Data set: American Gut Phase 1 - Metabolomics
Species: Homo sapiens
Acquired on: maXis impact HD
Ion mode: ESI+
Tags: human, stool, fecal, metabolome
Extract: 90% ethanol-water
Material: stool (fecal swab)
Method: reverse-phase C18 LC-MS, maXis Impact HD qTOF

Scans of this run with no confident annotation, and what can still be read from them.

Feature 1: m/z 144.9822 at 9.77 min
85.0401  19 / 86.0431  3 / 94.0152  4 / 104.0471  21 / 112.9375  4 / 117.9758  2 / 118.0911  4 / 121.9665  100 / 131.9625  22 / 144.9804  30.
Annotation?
Ion formula probably C5H2N2NaS+. This scan alone may not settle the call. Some main peaks are unassigned, so the spectrum may be mixed.

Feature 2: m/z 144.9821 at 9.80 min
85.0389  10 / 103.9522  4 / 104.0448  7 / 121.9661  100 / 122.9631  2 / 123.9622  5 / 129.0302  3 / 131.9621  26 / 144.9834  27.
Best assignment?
Likely inorganic or metal-containing ion.

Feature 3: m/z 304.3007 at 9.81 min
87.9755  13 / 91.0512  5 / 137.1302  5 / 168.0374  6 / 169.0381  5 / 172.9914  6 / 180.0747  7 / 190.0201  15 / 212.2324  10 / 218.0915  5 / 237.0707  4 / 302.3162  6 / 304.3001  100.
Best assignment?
Ion formula probably C21H38N+. This scan alone may not settle the call.

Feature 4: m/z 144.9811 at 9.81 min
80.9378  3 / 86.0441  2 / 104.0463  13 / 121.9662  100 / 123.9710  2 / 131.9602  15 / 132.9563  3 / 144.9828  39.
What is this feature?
Ion formula probably C2H7ClO3P+. This scan alone may not settle the call. Some main peaks are unassigned, so the spectrum may be mixed.

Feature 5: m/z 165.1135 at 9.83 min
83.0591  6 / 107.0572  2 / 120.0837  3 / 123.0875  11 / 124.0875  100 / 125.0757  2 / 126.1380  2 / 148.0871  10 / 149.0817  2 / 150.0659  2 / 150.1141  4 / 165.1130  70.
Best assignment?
The ion is C8H13N4+. This scan alone may not settle the call.
Assigned peaks: 124.0875: C6H10N3+ | 148.0871: C8H10N3+ | 165.1130: C8H13N4+ (precursor)

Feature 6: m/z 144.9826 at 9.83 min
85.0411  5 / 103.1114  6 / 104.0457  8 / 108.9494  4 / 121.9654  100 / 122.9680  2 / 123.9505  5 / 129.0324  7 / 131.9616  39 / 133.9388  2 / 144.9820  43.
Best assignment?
Ion formula probably C5H2N2NaS+. This scan alone may not settle the call. Some main peaks are unassigned, so the spectrum may be mixed.

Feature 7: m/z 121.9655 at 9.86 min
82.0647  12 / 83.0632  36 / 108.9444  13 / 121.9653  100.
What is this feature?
Likely inorganic or metal-containing ion. This scan alone may not settle the call.

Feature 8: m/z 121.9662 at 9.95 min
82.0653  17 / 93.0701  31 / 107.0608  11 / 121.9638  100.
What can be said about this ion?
Likely inorganic or metal-containing ion. This scan alone may not settle the call.

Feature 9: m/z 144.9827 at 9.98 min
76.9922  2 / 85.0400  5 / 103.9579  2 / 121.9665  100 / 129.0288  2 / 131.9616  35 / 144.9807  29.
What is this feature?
Likely inorganic or metal-containing ion.

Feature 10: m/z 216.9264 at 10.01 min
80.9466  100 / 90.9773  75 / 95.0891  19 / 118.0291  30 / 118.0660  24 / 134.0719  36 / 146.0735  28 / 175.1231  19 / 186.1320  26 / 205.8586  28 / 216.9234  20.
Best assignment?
Likely inorganic or metal-containing ion. This scan alone may not settle the call.

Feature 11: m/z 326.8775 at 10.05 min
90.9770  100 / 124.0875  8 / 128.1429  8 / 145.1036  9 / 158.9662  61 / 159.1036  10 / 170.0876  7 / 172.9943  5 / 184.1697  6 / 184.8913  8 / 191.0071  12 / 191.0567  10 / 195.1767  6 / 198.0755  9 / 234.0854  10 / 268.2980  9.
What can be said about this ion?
Reads as salt cluster ion (C2H4O4Cl2F3Na3K+). This scan alone may not settle the call.

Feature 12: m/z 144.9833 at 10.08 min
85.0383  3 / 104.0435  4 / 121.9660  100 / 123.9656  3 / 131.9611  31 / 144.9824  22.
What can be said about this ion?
Ion formula probably C5H2N2NaS+. This scan alone may not settle the call. Some main peaks are unassigned, so the spectrum may be mixed.

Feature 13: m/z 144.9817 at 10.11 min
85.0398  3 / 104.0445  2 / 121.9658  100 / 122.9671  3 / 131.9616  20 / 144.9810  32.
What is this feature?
Likely inorganic or metal-containing ion.

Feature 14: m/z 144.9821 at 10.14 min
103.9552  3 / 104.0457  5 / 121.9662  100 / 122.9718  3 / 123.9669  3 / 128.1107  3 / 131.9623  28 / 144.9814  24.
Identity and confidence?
Likely inorganic or metal-containing ion.

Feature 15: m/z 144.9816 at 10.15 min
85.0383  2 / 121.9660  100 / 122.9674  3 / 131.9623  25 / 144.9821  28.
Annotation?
Likely inorganic or metal-containing ion.
